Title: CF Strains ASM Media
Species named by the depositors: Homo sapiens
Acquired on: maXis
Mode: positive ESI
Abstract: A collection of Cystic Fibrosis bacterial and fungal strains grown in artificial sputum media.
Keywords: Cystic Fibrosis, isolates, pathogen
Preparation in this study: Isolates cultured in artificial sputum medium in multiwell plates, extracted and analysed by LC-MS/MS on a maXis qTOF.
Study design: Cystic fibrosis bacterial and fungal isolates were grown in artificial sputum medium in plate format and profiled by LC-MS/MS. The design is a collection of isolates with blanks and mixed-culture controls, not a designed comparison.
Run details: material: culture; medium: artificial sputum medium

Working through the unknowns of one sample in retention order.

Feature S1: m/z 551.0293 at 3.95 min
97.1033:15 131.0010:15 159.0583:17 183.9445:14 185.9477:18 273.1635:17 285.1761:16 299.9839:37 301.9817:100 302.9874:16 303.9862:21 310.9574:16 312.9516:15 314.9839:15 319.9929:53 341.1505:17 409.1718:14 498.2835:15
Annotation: Likely inorganic or metal-containing ion. This scan alone may not settle the call.

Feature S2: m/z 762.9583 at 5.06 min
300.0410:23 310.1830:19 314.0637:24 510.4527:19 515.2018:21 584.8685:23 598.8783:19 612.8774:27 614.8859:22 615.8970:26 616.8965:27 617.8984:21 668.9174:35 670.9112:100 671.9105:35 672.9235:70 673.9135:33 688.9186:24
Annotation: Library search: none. Formula: undetermined. Losses from the precursor: C6H10O4 to 616.8965.

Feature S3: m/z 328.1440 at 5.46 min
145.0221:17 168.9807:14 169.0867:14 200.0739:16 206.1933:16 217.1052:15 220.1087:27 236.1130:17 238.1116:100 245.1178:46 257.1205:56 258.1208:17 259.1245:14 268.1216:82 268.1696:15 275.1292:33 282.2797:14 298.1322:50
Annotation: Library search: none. Formula: undetermined. Losses from the precursor: CH2O to 298.1322, C2H4O2 to 268.1216.

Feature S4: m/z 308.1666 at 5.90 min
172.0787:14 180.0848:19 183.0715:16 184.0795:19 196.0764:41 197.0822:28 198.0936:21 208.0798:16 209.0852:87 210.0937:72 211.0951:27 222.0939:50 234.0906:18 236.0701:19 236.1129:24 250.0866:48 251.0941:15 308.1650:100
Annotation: Tentative composition C20H22NO2+. This scan alone may not settle the call.

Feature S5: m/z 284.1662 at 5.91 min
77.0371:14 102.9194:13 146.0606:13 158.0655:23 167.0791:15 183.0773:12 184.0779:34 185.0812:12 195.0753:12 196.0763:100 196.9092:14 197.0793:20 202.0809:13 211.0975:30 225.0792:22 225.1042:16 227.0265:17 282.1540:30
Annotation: Tentative composition C18H22NO2+. Much of the strong signal is not assigned to this ion.

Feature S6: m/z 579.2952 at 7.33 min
187.0771:5 201.0509:6[C10H10NaO3+] 226.9369:6 245.0810:10[C14H13O4+] 248.9564:7 255.0530:5 261.9144:5 268.0755:5 270.1070:6 301.0476:5 301.1429:100 301.1905:10 302.1458:24 303.1465:7 304.1702:5 442.2186:5 478.2553:5 577.3555:5
Annotation: Tentative composition C32H44NaO8+. This scan alone may not settle the call.

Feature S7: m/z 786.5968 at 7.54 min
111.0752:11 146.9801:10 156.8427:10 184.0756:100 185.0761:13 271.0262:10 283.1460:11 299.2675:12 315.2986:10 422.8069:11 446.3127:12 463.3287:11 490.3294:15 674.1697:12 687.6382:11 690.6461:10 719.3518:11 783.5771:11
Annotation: Tentative composition C44H85NO8P+.

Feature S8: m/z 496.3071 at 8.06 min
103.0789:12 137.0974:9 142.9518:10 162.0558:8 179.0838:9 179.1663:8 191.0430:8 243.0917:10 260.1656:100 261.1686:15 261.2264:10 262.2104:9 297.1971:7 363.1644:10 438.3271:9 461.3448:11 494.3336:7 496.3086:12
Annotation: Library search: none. Formula: undetermined. Small ions: 137.0974 C9H13O+.

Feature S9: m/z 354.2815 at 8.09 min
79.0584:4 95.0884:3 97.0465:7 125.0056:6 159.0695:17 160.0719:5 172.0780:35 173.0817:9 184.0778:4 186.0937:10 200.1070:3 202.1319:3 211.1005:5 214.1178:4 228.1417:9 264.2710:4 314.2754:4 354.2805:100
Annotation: Tentative composition C24H36NO+. This scan alone may not settle the call.

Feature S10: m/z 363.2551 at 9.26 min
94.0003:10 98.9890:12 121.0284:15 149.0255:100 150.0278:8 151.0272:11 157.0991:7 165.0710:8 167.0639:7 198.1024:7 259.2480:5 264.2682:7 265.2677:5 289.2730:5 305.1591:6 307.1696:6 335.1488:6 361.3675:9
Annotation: The ion is C22H35O4+. This scan alone may not settle the call. Much of the strong signal is not assigned to this ion.

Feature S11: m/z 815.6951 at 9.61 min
98.9889:5 125.0011:4 133.9133:4 161.9367:5 170.0159:5 184.0751:100[C12H10NO+] 185.0827:10 186.0885:4 197.0865:7 207.0333:4 264.2762:5 275.1382:4 293.1770:5 319.1498:4 392.0995:5 413.3034:5 554.5154:4 639.2111:4
Annotation: Probably SM 42:1;O2, C47H95N2O6P, as [M+H]+.

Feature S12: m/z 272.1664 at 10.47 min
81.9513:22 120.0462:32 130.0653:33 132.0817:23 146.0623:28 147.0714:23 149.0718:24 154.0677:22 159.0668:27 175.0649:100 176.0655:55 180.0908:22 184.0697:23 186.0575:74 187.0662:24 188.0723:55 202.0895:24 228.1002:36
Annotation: The ion is C17H22NO2+. This scan alone may not settle the call. Much of the strong signal is not assigned to this ion.

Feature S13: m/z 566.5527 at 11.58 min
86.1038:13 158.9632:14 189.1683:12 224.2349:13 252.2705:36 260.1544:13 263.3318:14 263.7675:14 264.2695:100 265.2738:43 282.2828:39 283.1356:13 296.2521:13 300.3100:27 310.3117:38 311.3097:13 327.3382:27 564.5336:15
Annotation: Probably Cer 36:1;O2, C36H71NO3, as [M+H]+.

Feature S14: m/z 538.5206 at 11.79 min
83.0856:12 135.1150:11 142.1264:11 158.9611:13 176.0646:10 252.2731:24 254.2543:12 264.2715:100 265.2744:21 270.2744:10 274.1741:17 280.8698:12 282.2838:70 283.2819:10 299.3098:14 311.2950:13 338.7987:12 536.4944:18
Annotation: The ion is C34H68NO3+. Much of the strong signal is not assigned to this ion.

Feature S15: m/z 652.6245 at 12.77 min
106.0628:9 177.0889:8 238.2531:11[C16H32N+] 251.2417:10 252.2717:24 253.2769:13 263.2349:9[C18H31O+] 264.2682:100[C18H34N+] 265.2784:20 282.2857:17 283.2846:10 284.3341:10 317.3167:8 423.2557:8 519.1803:9 537.4208:8 632.6371:12 650.4578:8
Annotation: Probably Cer 41:1;O3, C41H81NO4, as [M+H]+.

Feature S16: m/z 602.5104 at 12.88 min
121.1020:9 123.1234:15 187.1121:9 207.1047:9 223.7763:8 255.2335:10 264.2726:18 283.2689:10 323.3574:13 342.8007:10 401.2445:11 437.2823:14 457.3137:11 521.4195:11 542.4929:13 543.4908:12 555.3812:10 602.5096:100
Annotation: Tentative composition C36H69NNaO4+. This ion alone may not settle the call.

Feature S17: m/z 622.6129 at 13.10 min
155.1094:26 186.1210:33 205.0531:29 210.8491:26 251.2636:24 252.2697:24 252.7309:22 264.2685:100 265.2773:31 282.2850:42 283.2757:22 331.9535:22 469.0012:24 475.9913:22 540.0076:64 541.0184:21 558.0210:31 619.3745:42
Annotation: Probably Cer 40:1;O2, C40H79NO3, as [M+H]+.

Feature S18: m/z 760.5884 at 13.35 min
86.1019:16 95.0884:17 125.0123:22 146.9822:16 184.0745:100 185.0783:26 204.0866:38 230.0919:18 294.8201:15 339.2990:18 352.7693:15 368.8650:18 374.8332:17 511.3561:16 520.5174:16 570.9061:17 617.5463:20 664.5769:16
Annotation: Probably PC 34:1, C42H82NO8P, as [M+H]+. Much of the strong signal is not assigned to this ion.
